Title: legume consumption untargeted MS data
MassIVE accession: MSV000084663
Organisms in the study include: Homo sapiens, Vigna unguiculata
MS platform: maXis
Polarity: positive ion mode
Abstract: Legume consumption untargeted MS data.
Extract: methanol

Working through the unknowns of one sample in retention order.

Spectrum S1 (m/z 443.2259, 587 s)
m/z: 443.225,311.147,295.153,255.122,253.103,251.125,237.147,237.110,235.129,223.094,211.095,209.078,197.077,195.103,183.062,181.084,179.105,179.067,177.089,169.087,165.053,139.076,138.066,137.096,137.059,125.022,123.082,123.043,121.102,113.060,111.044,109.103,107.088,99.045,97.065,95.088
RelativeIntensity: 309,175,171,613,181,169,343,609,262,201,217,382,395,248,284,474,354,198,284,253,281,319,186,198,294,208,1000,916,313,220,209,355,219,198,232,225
assignment: C20H36NaO9+ (precursor),C14H24NaO6+,C14H24NaO5+,-,-,C12H20NaO4+,C12H22NaO3+,-,-,-,C9H16NaO4+,-,-,-,-,C8H14NaO3+,C9H16NaO2+,-,C9H14NaO2+,C9H13O3+,C7H10NaO3+,C8H11O2+,-,-,-,C4H6NaO3+,-,-,C9H13+,C6H9O2+,C6H7O2+,C8H13+,C8H11+,C5H7O2+,C6H9O+,-
Result: Ion C20H36NaO9+, likely [M+Na]+ of C20H36O9; structure open.

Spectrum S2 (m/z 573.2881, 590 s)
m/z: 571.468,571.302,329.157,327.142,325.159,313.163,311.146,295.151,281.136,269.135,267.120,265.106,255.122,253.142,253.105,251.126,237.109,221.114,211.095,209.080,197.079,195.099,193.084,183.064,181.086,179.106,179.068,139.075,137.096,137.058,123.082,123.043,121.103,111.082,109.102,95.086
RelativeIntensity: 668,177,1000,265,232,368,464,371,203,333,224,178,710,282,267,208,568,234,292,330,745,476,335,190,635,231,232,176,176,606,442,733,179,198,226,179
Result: Fragments with one fitting formula: 121.103 C9H13+, 109.102 C8H13+. Formula: undetermined. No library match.

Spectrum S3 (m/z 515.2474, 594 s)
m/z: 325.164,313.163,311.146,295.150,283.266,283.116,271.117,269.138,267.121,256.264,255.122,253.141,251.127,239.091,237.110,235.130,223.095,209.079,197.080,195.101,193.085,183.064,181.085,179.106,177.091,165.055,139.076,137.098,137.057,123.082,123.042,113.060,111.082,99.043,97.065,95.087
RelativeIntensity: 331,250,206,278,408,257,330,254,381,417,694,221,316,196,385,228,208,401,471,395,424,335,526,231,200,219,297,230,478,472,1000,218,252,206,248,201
assignment: -,-,C11H23N2O8+,C11H23N2O7+,-,-,-,-,-,-,-,-,-,-,-,C9H19N2O5+,-,-,-,-,C7H9N6O+,-,C6H9N6O+,C7H11N6+,-,C9H9O3+,C8H11O2+,C9H13O+,-,-,-,C6H9O2+,C7H11O+,-,C6H9O+,C7H11+
Result: Ion formula probably C21H35N6O9+. This spectrum alone may not be enough to confirm it.

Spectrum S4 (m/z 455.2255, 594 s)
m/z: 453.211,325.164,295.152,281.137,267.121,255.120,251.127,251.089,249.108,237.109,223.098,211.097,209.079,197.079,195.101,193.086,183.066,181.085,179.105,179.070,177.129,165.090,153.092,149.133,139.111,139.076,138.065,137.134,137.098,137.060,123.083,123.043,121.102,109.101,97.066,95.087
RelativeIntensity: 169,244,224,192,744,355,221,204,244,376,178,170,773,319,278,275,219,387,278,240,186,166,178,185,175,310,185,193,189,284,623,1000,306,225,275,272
assignment: -,C15H26NaO6+,C14H24NaO5+,C13H22NaO5+,C12H20NaO5+,-,C12H20NaO4+,C11H16NaO5+,-,-,C12H15O4+,-,-,-,-,-,-,C8H14NaO3+,C9H16NaO2+,-,C12H17O+,C8H14NaO2+,C9H13O2+,C11H17+,-,C8H11O2+,-,C10H17+,C9H13O+,-,-,-,C9H13+,C8H13+,C6H9O+,C7H11+
Result: Ion formula probably C21H36NaO9+. This spectrum alone may not be enough to confirm it.

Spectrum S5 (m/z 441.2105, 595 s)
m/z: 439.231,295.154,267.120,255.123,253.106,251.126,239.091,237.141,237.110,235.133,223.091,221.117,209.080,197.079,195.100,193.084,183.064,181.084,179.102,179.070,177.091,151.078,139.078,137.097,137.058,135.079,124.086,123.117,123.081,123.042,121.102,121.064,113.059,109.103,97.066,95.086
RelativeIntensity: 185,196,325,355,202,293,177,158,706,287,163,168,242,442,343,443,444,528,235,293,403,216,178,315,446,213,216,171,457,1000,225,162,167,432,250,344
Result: Neutral losses: C6H10O4 to 295.154. Fragments with one fitting formula: 139.078 C8H11O2+, 109.103 C8H13+, 95.086 C7H11+. Formula: undetermined. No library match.

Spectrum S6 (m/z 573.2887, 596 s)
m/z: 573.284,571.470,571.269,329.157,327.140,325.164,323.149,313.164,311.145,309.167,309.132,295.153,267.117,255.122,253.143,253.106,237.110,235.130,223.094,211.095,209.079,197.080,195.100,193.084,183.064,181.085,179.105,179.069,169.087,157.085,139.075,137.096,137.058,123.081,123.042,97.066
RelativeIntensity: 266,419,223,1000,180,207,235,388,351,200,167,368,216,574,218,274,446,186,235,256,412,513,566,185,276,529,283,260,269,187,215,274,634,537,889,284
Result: Candidate ion formulas, none certain: C26H46NaO12+ (score 0.10, explains 95%). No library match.

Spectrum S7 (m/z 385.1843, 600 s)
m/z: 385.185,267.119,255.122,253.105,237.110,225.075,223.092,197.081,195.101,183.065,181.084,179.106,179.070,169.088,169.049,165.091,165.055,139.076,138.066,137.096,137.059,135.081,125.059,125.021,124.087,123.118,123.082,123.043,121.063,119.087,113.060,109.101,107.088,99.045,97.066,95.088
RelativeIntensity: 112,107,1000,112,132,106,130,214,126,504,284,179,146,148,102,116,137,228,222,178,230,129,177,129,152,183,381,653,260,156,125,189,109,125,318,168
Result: Fragments with one fitting formula: 123.118 C9H15+, 119.087 C9H11+, 107.088 C8H11+, 95.088 C7H11+. Candidate ion formulas, none certain: C17H30NaO8+ (score 0.14, explains 100%). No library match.

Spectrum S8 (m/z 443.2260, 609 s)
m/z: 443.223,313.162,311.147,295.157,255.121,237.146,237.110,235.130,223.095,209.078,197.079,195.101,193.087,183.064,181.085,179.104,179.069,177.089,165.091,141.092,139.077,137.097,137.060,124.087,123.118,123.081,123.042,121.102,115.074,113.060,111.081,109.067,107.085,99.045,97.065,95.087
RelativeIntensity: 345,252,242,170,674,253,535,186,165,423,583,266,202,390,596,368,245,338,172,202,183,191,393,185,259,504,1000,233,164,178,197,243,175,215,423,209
assignment: -,C14H26NaO6+,C14H24NaO6+,-,-,-,-,-,C10H16NaO4+,-,-,-,-,C7H12NaO4+,C8H14NaO3+,C9H16NaO2+,C8H12NaO3+,C9H14NaO2+,C8H14NaO2+,C8H13O2+,C8H11O2+,C9H13O+,-,-,C9H15+,-,-,C9H13+,-,C6H9O2+,C7H11O+,C7H9O+,C8H11+,C5H7O2+,C6H9O+,C7H11+
Result: Ion C20H36NaO9+, likely [M+Na]+ of C20H36O9; structure open.

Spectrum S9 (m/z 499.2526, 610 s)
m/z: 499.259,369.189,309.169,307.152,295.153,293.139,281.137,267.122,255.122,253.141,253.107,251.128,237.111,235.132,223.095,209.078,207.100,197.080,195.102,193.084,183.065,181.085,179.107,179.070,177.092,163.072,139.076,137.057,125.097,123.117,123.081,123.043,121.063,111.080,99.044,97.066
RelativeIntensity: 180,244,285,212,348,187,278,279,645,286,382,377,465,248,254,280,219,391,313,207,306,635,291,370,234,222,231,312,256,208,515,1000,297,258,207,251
assignment: C23H40NaO10+ (precursor),C17H30NaO7+,-,C15H24NaO5+,C14H24NaO5+,C14H22NaO5+,C13H22NaO5+,C12H20NaO5+,-,C12H22NaO4+,-,-,-,C12H20NaO3+,C10H16NaO4+,-,C10H16NaO3+,-,-,C9H14NaO3+,-,C8H14NaO3+,-,C8H12NaO3+,C11H13O2+,-,C8H11O2+,-,C8H13O+,C9H15+,-,-,C6H10NaO+,C7H11O+,-,C6H9O+
Result: Ion formula probably C23H40NaO10+.

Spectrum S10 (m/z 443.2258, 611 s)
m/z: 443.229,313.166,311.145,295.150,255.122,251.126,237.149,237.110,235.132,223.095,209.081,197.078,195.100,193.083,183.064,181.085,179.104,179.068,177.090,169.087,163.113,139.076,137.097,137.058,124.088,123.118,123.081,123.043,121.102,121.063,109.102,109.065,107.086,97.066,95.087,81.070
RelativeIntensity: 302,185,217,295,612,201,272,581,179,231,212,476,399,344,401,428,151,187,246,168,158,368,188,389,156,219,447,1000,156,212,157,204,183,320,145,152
assignment: C20H36NaO9+ (precursor),-,-,-,-,C12H20NaO4+,-,-,C12H20NaO3+,C10H16NaO4+,-,-,-,-,C7H12NaO4+,C8H14NaO3+,-,C8H12NaO3+,C9H14NaO2+,C9H13O3+,C11H15O+,C8H11O2+,C9H13O+,-,-,C9H15+,-,-,C9H13+,C6H10NaO+,C8H13+,C7H9O+,C8H11+,C6H9O+,C7H11+,C6H9+
Result: Ion formula probably C20H36NaO9+. This scan alone may not settle the call.

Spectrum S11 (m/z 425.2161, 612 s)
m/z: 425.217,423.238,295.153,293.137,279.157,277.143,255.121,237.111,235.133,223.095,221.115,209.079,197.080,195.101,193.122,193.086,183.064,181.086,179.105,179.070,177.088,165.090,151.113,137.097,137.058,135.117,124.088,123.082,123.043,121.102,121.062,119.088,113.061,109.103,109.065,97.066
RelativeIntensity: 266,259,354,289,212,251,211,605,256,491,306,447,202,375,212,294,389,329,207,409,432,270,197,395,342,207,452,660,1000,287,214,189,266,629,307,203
assignment: C20H34NaO8+ (precursor),-,C14H24NaO5+,C14H22NaO5+,C14H24NaO4+,C14H22NaO4+,-,-,-,C10H16NaO4+,C11H18NaO3+,-,-,-,-,-,C7H12NaO4+,-,C9H16NaO2+,C8H12NaO3+,C9H14NaO2+,C8H14NaO2+,C10H15O+,C9H13O+,-,C10H15+,-,-,-,C9H13+,C6H10NaO+,C9H11+,C6H9O2+,C8H13+,-,C6H9O+
Result: Ion C20H34NaO8+, likely [M+Na]+ of C20H34O8; structure open. This scan alone may not settle the call.

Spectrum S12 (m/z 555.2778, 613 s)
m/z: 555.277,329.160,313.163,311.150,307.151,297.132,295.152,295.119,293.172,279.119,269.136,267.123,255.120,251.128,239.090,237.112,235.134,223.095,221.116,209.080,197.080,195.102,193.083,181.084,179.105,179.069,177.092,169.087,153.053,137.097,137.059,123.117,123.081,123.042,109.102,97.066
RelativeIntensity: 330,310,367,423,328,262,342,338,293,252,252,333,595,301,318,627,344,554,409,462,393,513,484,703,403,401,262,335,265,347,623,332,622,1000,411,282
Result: Fragments with one fitting formula: 109.102 C8H13+. Formula: undetermined. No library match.

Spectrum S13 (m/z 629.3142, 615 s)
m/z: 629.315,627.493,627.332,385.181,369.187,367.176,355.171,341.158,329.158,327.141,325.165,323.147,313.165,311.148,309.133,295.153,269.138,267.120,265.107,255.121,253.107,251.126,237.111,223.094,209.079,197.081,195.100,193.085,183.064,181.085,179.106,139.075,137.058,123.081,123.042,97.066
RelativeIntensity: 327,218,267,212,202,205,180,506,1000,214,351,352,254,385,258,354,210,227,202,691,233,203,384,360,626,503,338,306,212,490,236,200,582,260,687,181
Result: Candidate ion formulas, none certain: C29H50NaO13+ (score 0.09, explains 96%). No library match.

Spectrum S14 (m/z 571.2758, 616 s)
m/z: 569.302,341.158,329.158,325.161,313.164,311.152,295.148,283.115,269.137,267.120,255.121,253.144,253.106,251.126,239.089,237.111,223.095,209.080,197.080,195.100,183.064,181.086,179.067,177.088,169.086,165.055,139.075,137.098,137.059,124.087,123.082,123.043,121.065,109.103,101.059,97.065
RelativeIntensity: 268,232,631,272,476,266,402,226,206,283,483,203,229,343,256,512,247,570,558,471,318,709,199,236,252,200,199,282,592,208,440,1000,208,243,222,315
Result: Fragments with one fitting formula: 137.098 C9H13O+, 109.103 C8H13+. Formula: undetermined. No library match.

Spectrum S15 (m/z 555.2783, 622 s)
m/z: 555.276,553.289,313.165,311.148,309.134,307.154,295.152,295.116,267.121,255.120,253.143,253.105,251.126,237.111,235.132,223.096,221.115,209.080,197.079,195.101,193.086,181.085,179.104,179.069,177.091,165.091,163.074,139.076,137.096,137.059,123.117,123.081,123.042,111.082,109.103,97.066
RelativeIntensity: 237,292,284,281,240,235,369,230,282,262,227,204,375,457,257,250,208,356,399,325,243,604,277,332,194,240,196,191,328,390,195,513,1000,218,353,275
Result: Fragments with one fitting formula: 109.103 C8H13+, 97.066 C6H9O+. Candidate ion formulas, none certain: C26H44NaO11+ (score 0.12, explains 96%). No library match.

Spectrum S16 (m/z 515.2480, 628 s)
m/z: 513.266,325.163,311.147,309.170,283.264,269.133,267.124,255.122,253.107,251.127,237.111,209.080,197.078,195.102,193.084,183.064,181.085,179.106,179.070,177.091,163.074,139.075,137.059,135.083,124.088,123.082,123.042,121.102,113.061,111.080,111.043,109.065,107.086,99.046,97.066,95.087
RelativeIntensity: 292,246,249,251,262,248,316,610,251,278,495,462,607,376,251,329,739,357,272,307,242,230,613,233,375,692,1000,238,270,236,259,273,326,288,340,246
assignment: -,-,-,-,-,-,-,-,-,-,-,-,-,-,-,-,-,-,-,C7H9N6+,-,-,-,-,C6H10N3+,-,-,C9H13+,C6H9O2+,-,-,C7H9O+,C8H11+,C5H7O2+,C6H9O+,C7H11+
Result: Ion formula probably C21H35N6O9+. This spectrum alone may not be enough to confirm it.
